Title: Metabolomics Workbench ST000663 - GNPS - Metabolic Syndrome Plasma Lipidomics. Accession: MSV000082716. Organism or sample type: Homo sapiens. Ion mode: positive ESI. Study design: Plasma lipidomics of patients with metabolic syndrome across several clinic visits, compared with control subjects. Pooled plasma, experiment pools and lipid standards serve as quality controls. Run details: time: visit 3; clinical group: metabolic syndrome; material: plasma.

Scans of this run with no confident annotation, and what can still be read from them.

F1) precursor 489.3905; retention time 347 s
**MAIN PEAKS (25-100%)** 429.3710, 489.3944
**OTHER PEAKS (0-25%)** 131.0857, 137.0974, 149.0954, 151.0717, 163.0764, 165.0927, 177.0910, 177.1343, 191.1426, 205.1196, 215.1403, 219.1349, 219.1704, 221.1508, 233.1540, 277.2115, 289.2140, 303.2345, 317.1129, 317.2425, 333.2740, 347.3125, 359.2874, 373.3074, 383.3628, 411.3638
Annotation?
Ion formula probably C31H53O4+. A better scan would help confirm this. (p = 0.71).
Peaks:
  489.3944 = precursor
  429.3710 = C29H49O2+ (C2H4O2 lost)
  411.3638 = C29H47O+ (C2H6O3 lost)
  233.1540 = C15H21O2+
  177.0910 = C11H13O2+
  149.0954 = C10H13O+
  131.0857 = C10H11+

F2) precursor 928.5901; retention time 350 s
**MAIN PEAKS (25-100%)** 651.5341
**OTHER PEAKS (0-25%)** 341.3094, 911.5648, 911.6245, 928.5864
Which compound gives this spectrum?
A weak lead: PI 40:6, C49H83O13P, [M+NH4]+. (p = 0.58).
Peaks:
  928.5864 = precursor
  911.5648 = C49H84O13P+ (NH3 lost)

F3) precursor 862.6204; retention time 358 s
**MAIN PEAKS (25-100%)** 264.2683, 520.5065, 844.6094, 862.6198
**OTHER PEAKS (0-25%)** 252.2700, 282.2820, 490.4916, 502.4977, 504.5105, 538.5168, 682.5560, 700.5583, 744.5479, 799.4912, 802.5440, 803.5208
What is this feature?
A weak lead: Hex2Cer 34:1;O2, C46H87NO13, [M+H]+. (p = 0.67).
Peaks:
  862.6198 = precursor
  844.6094 = C46H86NO12+ (H2O lost)
  538.5168 = C34H68NO3+
  520.5065 = C34H66NO2+
  502.4977 = C34H64NO+
  264.2683 = C18H34N+

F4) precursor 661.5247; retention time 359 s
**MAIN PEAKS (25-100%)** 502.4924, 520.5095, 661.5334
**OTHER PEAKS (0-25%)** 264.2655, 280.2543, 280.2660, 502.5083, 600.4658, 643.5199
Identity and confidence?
Probably PE-Cer 34:1;O2, C36H73N2O6P, as [M+H]+. (p = 0.73).
Peaks:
  661.5334 = precursor
  643.5199 = C36H72N2O5P+ (H2O lost)
  520.5095 = C34H66NO2+ (C2H8NO4P lost)

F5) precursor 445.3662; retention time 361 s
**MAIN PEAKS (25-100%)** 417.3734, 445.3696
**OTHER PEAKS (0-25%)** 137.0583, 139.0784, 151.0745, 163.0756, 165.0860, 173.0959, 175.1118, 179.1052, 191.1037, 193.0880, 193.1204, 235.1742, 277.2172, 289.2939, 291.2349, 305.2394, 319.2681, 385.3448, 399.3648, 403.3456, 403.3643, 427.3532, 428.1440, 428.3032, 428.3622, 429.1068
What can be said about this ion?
The ion is C29H49O3+. A better scan would help confirm this.

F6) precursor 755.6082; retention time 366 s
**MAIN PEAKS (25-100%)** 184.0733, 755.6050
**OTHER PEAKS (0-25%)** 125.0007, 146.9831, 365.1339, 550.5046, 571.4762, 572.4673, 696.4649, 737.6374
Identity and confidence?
Likely formula C43H83N2O6P ([M+H]+, ion C43H84N2O6P+). A better scan would help confirm this. (p = 0.80).
Peaks:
  755.6050 = precursor
  184.0733 = C5H15NO4P+

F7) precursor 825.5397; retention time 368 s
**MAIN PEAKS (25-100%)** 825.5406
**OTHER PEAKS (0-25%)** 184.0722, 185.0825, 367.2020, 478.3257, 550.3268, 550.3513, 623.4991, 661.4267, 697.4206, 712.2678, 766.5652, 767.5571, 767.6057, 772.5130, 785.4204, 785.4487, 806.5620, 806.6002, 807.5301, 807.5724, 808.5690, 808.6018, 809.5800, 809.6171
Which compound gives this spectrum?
Ion formula probably C47H79NaO8P+. Another ion of the same compound would help confirm this.

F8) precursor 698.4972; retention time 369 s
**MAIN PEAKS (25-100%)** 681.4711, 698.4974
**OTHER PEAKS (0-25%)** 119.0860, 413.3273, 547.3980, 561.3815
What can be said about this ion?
Ion formula probably C42H68NO7+. (p = 0.58).
Chance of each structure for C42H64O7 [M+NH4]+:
  CCCCCCCCCCCCCCCCCC(=O)OCC(O)C1OC(c2ccc(C)c(C)c2)OC2COC(c3ccc(C)c(C)c3)OC21 (0.14)
  something else (0.86)
Peaks:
  698.4974 = precursor
  681.4711 = C42H65O7+ (NH3 lost)
  547.3980 = C33H55O6+ (C9H13NO lost)
  119.0860 = C9H11+

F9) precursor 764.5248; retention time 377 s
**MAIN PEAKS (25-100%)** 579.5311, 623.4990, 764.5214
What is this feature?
The ion is C43H75NO8P+.

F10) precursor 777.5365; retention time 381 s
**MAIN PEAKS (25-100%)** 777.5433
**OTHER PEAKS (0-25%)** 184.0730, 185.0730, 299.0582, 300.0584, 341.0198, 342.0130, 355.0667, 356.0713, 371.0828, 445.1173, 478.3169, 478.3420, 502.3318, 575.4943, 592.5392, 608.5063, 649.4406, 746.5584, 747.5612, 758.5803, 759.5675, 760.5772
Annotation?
Likely formula C40H74NO10P ([M+NH4]+, ion C40H78N2O10P+). (p = 0.73).
Peaks:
  777.5433 = precursor
  649.4406 = C34H66O9P+ (C6H12N2O lost)
  592.5392 = C34H75NO4P+ (C6H3NO6 lost)
  502.3318 = C26H49NO6P+
  299.0582 = C15H12N2O3P+
  184.0730 = C5H15NO4P+

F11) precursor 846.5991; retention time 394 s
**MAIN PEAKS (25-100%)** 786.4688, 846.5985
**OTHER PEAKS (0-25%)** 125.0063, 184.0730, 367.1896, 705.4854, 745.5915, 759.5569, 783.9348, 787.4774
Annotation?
Ion formula probably C49H85NO8P+. A better scan would help confirm this.

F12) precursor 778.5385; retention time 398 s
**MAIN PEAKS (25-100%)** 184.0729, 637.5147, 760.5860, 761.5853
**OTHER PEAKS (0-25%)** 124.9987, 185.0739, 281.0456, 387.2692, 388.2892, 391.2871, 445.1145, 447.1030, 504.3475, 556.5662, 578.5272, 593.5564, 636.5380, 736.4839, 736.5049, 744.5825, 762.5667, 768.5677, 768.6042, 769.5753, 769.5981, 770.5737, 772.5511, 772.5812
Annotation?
Ion formula probably C44H77NO8P+. A better scan would help confirm this.

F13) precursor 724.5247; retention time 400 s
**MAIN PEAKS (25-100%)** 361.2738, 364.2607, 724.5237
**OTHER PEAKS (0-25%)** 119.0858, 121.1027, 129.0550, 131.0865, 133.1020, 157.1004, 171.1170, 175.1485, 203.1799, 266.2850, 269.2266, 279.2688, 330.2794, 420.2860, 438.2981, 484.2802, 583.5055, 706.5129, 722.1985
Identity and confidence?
A weak lead: PE O-36:5, C41H74NO7P, [M+H]+. (p = 0.59).
Peaks:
  724.5237 = precursor
  706.5129 = C41H73NO6P+ (H2O lost)
  583.5055 = C39H67O3+ (C2H8NO4P lost)
  484.2802 = C25H43NO6P+
  364.2607 = C18H39NO4P+
  361.2738 = C23H37O3+
  279.2688 = C19H35O+
  266.2850 = C18H36N+
  203.1799 = C15H23+

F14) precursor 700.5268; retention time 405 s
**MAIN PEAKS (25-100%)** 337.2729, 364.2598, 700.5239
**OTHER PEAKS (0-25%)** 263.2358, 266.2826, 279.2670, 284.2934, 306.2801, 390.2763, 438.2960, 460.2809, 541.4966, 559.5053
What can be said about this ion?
A weak lead: PE O-34:3, C39H74NO7P, [M+H]+. (p = 0.58).
Peaks:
  700.5239 = precursor
  559.5053 = C37H67O3+ (C2H8NO4P lost)
  460.2809 = C23H43NO6P+
  364.2598 = C18H39NO4P+
  337.2729 = C21H37O3+
  279.2670 = C19H35O+
  266.2826 = C18H36N+

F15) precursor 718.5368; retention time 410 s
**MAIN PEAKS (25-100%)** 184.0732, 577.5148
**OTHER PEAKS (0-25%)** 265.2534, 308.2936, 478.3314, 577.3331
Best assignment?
The ion is C39H77NO8P+. A better scan would help confirm this.
